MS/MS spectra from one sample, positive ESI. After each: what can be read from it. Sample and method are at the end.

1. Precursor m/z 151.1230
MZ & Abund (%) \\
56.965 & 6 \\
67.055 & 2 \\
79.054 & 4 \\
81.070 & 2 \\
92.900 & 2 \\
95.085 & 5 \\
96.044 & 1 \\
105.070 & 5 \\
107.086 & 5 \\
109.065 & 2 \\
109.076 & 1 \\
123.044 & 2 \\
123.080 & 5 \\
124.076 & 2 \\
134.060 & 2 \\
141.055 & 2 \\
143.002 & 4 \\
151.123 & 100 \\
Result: Ion formula probably C9H15N2+. This scan alone may not settle the call. RT = 44 s

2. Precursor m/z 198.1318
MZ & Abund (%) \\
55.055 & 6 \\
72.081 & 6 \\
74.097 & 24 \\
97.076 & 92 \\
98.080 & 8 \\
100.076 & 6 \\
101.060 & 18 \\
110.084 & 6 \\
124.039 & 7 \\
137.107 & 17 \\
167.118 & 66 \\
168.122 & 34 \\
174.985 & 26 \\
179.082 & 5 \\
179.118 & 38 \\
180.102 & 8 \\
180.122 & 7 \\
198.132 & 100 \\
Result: Ion formula probably C10H17N2O2+. What was isolated is the M+1 isotope of that ion. Confidence 0.89. RT = 44 s

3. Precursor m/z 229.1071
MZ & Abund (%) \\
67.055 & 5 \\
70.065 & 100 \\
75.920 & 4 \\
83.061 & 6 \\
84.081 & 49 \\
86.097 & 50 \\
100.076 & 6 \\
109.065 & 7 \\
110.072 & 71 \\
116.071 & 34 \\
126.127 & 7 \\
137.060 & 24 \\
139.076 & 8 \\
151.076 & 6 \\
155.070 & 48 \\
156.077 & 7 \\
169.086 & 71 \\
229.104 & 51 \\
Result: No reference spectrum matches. Formula: undetermined. Precursor loses C2H4O2 to 169.086. Small ions: 156.077 C6H10N3O2+, 155.070 C8H11O3+, 151.076 C9H11O2+, 139.076 C8H11O2+, 110.072 C5H8N3+, 109.065 C7H9O+, 100.076 C5H10NO+, 86.097 C5H12N+, 84.081 C5H10N+, 83.061 C4H7N2+, 70.065 C4H8N+, 67.055 C5H7+. Often a marker: 110.072 (histidine immonium), 86.097 (leucine or isoleucine immonium), 84.081 (lysine or pipecolate immonium); isomers are possible. RT = 46 s

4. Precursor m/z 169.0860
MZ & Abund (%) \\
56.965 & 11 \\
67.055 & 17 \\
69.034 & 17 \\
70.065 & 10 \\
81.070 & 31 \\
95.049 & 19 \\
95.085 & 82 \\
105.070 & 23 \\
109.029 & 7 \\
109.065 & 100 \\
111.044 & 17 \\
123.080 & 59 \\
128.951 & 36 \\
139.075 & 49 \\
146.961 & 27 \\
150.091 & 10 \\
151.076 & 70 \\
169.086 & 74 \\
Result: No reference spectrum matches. Formula: undetermined. Precursor loses H2O to 151.076, CH2O2 to 123.080, C2H4O2 to 109.065, C2H2O3 to 95.085. Small ions: 151.076 C9H11O2+, 123.080 C8H11O+, 111.044 C6H7O2+, 109.065 C7H9O+, 109.029 C6H5O2+, 105.070 C8H9+, 95.085 C7H11+, 95.049 C6H7O+, 81.070 C6H9+, 69.034 C4H5O+, 67.055 C5H7+. RT = 47 s

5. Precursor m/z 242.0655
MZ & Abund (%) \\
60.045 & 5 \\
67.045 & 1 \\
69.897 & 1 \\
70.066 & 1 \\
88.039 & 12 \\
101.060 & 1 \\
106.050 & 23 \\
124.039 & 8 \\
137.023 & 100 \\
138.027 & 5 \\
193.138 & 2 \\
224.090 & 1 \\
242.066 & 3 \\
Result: [M+H]+ of C10H11NO6; best candidate, uncertain: N-(2,3-Dihydroxybenzoyl)-serine, O=C(NC(CO)C(=O)O)c1cccc(O)c1O. Likely class: Carboxylic acids and derivatives. Confidence 0.52. RT = 52 s.
Peak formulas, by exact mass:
- m/z 60.045 C2H6NO+
- m/z 88.039 C3H6NO2+
- m/z 106.050 C3H8NO3+
- m/z 124.039 C6H6NO2+
- m/z 137.023 C7H5O3+
- m/z 242.066 C10H12NO6+ precursor
Ranked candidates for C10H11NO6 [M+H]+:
- N-(2,3-Dihydroxybenzoyl)-serine, O=C(NC(CO)C(=O)O)c1cccc(O)c1O: 52%
- 2-[(2,4-dihydroxybenzoyl)amino]-3-hydroxypropanoic acid, O=C(NC(CO)C(=O)O)c1ccc(O)cc1O: 14%
- 2-[(2,6-dihydroxybenzoyl)amino]-3-hydroxypropanoic acid, O=C(NC(CO)C(=O)O)c1c(O)cccc1O: 7%
- something else: 27%

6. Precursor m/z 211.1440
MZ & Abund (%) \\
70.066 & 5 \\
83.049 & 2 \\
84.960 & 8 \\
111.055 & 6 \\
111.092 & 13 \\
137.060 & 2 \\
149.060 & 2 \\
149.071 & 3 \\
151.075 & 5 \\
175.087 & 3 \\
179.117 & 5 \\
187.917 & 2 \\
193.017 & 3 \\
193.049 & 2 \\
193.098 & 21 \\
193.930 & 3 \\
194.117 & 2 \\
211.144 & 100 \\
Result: Ion formula probably C11H19N2O2+. RT = 54 s

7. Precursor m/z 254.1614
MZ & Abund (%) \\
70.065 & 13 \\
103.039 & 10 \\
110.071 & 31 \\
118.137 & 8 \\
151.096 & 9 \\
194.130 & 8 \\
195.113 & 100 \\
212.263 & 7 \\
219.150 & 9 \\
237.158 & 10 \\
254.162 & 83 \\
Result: [M+H]+ of C11H19N5O2; a weak lead is Verpacamide A, NC(N)=NCCCC1NC(=O)C2CCCN2C1=O or something close to it. Confidence 0.57. RT = 55 s.
Peak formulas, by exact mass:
- m/z 70.065 C4H8N+
- m/z 110.071 C5H8N3+
- m/z 195.113 C10H15N2O2+ (CH5N3 lost)
- m/z 237.158 C11H19N5O+•
- m/z 254.162 C11H20N5O2+ precursor
Ranked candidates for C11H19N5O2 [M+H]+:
- Verpacamide A, NC(N)=NCCCC1NC(=O)C2CCCN2C1=O: 57%
- something else: 43%

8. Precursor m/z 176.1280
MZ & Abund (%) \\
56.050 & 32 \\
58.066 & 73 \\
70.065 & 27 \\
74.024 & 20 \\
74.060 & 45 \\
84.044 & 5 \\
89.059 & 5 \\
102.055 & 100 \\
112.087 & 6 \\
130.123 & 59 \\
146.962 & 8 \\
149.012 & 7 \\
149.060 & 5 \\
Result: [M+H]+ of C8H17NO3; best candidate, uncertain: 2-amino-4-butoxybutanoic acid, CCCCOCCC(N)C(=O)O. Likely class: Carboxylic acids and derivatives. Confidence 0.53. RT = 59 s.
Peak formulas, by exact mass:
- m/z 56.050 C3H6N+
- m/z 58.066 C3H8N+
- m/z 70.065 C4H8N+
- m/z 74.024 C2H4NO2+
- m/z 74.060 C3H8NO+
- m/z 84.044 C4H6NO+ (C4H12O2 lost)
- m/z 89.059 C4H9O2+ (C4H9NO lost)
- m/z 102.055 C4H8NO2+ (C4H10O lost)
- m/z 130.123 C7H16NO+ (CH2O2 lost)
Ranked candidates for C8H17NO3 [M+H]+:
- 2-amino-4-butoxybutanoic acid, CCCCOCCC(N)C(=O)O: 53%
- something else: 47%

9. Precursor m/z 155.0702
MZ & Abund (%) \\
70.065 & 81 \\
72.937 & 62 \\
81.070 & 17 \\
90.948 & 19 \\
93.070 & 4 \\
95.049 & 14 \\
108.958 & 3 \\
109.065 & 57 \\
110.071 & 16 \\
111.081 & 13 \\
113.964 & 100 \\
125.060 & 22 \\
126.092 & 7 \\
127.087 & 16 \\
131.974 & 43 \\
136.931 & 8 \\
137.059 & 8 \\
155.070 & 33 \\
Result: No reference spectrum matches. Formula: undetermined. Precursor loses CH2O to 125.060, CH2O2 to 109.065, C2H4O2 to 95.049, C2H2O3 to 81.070. Small ions: 125.060 C7H9O2+, 111.081 C7H11O+, 110.071 C5H8N3+, 109.065 C7H9O+, 95.049 C6H7O+, 81.070 C6H9+. Often a marker: 110.071 (histidine immonium); isomers are possible. RT = 69 s

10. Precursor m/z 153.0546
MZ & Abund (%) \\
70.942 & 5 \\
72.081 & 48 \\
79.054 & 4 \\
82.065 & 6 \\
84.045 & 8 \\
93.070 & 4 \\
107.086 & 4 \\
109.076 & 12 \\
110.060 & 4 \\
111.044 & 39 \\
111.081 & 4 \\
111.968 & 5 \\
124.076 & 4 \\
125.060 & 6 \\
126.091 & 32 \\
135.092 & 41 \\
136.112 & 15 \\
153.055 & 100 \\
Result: The ion is C8H9O3+. RT = 73 s

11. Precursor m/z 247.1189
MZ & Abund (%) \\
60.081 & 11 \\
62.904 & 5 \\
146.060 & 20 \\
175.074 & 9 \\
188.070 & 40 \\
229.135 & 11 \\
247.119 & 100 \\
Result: Ion formula probably C12H15N4O2+. This scan alone may not settle the call. Confidence 0.81. RT = 86 s.
Peak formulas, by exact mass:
- m/z 60.081 C3H10N+
- m/z 146.060 C9H8NO+
- m/z 175.074 C9H9N3O+•
- m/z 188.070 C11H10NO2+ (CH5N3 lost)
- m/z 247.119 C12H15N4O2+ precursor

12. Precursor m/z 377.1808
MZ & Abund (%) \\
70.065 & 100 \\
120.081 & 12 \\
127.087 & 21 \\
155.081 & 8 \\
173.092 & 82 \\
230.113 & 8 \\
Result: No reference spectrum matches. Formula: undetermined. Small ions: 173.092 C7H13N2O3+, 127.087 C6H11N2O+, 120.081 C8H10N+, 70.065 C4H8N+. Often a marker: 70.065 (proline immonium); isomers are possible. RT = 86 s

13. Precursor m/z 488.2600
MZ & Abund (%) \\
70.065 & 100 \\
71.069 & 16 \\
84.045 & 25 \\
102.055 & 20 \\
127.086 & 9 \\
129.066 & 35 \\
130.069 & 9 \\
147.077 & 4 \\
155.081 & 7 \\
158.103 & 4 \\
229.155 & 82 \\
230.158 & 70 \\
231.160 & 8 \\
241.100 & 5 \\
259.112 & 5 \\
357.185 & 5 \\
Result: Ion formula probably C21H35N7NaO5+. This ion alone may not settle the call. Confidence 0.52. RT = 91 s.
Peak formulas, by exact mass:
- m/z 70.065 C4H8N+
- m/z 84.045 C4H6NO+
- m/z 102.055 C4H8NO2+
- m/z 127.086 C6H11N2O+
- m/z 129.066 C5H9N2O2+
- m/z 147.077 C5H11N2O3+
- m/z 155.081 C7H11N2O2+
- m/z 229.155 C11H21N2O3+
- m/z 230.158 C7H21N5NaO2+
- m/z 357.185 C12H26N6NaO5+

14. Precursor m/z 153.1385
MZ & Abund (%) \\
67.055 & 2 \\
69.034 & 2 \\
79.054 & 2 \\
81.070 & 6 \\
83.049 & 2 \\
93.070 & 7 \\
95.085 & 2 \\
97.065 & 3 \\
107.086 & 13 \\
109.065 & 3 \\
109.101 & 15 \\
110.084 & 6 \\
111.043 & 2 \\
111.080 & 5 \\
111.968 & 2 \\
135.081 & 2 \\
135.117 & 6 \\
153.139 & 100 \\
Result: Ion formula probably C9H17N2+. Confidence 0.78. RT = 103 s.
Peak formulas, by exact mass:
- m/z 67.055 C5H7+ (C4H10N2 lost)
- m/z 79.054 C6H7+ (C3H10N2 lost)
- m/z 81.070 C6H9+ (C3H8N2 lost)
- m/z 93.070 C7H9+ (C2H8N2 lost)
- m/z 95.085 C7H11+ (C2H6N2 lost)
- m/z 107.086 C8H11+ (CH6N2 lost)
- m/z 109.101 C8H13+ (CH4N2 lost)
- m/z 153.139 C9H17N2+ precursor

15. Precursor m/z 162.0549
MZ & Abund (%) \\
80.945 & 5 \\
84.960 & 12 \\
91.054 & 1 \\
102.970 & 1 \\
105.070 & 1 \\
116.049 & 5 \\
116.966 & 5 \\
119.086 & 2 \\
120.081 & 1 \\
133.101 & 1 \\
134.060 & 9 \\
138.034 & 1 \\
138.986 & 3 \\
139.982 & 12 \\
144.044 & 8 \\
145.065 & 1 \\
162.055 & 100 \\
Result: Likely formula C9H7NO2 ([M+H]+, ion C9H8NO2+). RT = 104 s

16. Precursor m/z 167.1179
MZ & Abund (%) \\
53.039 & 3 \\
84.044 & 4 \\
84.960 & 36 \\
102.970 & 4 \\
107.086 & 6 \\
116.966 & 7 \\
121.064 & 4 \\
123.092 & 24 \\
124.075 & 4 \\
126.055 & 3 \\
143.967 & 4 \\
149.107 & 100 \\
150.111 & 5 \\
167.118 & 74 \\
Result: Likely formula C9H14N2O ([M+H]+, ion C9H15N2O+). Confidence 0.85. RT = 111 s.
Peak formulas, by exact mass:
- m/z 107.086 C8H11+ (CH4N2O lost)
- m/z 121.064 C8H9O+ (CH6N2 lost)
- m/z 123.092 C7H11N2+ (C2H4O lost)
- m/z 124.075 C7H10NO+ (C2H5N lost)
- m/z 149.107 C9H13N2+ (H2O lost)
- m/z 167.118 C9H15N2O+ precursor

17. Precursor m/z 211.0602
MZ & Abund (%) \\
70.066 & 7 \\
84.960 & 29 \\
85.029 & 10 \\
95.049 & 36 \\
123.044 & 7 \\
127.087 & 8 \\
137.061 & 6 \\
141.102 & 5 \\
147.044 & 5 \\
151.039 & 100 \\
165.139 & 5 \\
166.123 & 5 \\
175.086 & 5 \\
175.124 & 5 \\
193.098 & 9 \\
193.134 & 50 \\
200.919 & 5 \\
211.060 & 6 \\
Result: Likely formula C10H10O5 ([M+H]+, ion C10H11O5+). Confidence 0.81. RT = 121 s.
Peak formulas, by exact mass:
- m/z 85.029 C4H5O2+
- m/z 95.049 C6H7O+
- m/z 123.044 C7H7O2+ (C3H4O3 lost)
- m/z 137.061 C8H9O2+ (C2H2O3 lost)
- m/z 147.044 C9H7O2+ (CH2O2 + H2O lost)
- m/z 151.039 C8H7O3+ (C2H4O2 lost)
- m/z 211.060 C10H11O5+ precursor

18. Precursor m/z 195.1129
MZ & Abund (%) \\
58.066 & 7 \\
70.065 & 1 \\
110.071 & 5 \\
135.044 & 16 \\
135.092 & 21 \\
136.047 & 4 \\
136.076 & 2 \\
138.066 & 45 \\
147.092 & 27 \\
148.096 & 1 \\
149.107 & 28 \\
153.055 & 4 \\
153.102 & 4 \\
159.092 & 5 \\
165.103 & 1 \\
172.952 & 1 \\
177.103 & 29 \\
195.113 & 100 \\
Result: Likely formula C10H14N2O2 ([M+H]+, ion C10H15N2O2+). Confidence 0.76. RT = 123 s.
Peak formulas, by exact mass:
- m/z 58.066 C3H8N+
- m/z 135.044 C8H7O2+ (C2H8N2 lost)
- m/z 135.092 C8H11N2+ (C2H4O2 lost)
- m/z 136.076 C8H10NO+ (C2H5NO lost)
- m/z 147.092 C9H11N2+ (CH4O2 lost)
- m/z 149.107 C9H13N2+ (CH2O2 lost)
- m/z 153.102 C8H13N2O+ (C2H2O lost)
- m/z 159.092 C10H11N2+ (2 H2O lost)
- m/z 177.103 C10H13N2O+ (H2O lost)
- m/z 195.113 C10H15N2O2+ precursor

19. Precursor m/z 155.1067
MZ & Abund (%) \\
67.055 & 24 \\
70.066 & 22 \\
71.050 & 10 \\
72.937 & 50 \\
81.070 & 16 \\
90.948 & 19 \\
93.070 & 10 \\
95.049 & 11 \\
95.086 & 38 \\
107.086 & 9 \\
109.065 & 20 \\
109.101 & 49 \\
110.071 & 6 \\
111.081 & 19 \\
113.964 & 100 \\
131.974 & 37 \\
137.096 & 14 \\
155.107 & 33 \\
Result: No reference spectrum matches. Formula: undetermined. Precursor loses H2O to 137.096, CH2O2 to 109.101, C2H6O to 109.065, C2H4O2 to 95.086. Small ions: 137.096 C9H13O+, 111.081 C7H11O+, 109.101 C8H13+, 109.065 C7H9O+, 107.086 C8H11+, 95.086 C7H11+, 95.049 C6H7O+, 93.070 C7H9+, 81.070 C6H9+, 71.050 C4H7O+, 67.055 C5H7+. RT = 126 s

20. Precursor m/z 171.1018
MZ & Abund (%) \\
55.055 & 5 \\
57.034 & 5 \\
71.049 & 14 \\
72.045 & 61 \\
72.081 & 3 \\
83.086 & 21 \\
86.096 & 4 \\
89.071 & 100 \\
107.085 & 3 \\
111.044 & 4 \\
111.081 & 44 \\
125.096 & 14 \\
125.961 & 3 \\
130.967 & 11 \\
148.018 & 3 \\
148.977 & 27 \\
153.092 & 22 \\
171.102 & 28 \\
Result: The ion is C9H15O3+. This scan alone may not settle the call. RT = 127 s

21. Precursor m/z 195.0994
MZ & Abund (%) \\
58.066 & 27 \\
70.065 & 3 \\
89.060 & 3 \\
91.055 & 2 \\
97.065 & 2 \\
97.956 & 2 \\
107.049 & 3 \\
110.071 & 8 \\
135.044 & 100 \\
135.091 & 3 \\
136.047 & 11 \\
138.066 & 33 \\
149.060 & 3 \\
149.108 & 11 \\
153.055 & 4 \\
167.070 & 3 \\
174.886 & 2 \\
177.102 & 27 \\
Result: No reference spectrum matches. Formula: undetermined. Small ions: 149.108 C9H13N2+, 138.066 C6H8N3O+, 110.071 C5H8N3+, 58.066 C3H8N+. RT = 128 s

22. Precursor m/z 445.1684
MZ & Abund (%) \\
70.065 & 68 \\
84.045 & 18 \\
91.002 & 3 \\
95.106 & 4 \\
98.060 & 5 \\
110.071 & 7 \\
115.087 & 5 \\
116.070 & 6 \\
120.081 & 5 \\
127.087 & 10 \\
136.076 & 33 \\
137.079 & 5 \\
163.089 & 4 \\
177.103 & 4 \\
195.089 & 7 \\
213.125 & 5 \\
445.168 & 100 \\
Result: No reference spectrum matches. Formula: undetermined. Small ions: 136.076 C8H10NO+, 127.087 C6H11N2O+, 120.081 C8H10N+, 116.070 C5H10NO2+, 115.087 C5H11N2O+, 110.071 C5H8N3+, 98.060 C5H8NO+, 84.045 C4H6NO+, 70.065 C4H8N+. Often a marker: 136.076 (tyrosine immonium), 84.045 (glutamate or glutamine fragment), 70.065 (proline immonium); isomers are possible. RT = 140 s

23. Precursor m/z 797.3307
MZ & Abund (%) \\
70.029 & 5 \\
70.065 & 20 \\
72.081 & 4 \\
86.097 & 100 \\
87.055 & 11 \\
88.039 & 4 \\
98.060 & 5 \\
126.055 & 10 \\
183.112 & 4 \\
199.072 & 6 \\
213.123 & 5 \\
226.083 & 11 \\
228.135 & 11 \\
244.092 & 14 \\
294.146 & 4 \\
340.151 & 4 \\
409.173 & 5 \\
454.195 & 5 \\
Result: Ion formula probably C31H50N8NaO15+. This ion alone may not settle the call. Confidence 0.57. RT = 147 s.
Peak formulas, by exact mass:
- m/z 70.029 C3H4NO+
- m/z 70.065 C4H8N+
- m/z 86.097 C5H12N+
- m/z 87.055 C3H7N2O+
- m/z 98.060 C5H8NO+
- m/z 126.055 C6H8NO2+
- m/z 183.112 C9H15N2O2+
- m/z 213.123 C10H17N2O3+
- m/z 228.135 C10H18N3O3+

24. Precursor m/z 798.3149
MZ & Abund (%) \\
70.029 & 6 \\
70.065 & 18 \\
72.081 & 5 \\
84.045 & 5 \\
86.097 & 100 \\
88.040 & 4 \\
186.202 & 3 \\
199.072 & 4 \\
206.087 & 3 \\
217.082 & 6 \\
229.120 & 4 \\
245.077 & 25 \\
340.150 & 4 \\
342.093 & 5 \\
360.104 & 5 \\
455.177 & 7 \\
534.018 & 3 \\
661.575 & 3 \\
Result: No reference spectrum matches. Formula: undetermined. Small ions: 86.097 C5H12N+, 72.081 C4H10N+, 70.065 C4H8N+, 70.029 C3H4NO+. Often a marker: 86.097 (leucine or isoleucine immonium), 70.065 (proline immonium); isomers are possible. RT = 151 s

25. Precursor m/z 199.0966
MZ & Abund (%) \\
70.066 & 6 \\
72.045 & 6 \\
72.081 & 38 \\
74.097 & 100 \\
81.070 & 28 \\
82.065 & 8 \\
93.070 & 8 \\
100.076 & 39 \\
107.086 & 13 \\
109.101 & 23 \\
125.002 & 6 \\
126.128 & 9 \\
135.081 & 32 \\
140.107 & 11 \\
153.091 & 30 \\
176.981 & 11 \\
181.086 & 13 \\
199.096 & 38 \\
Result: Ion formula probably C10H15O4+. RT = 152 s

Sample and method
Organism or sample type: Homo sapiens
Mass spectrometer: Q Exactive
Study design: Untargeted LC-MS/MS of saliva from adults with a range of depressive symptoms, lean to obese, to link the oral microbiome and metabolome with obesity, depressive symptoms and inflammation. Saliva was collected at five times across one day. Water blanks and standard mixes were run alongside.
Time: 16:00 h
Material: saliva
Extract: 80% methanol
Project: SEED - Saliva Dataset
Accession: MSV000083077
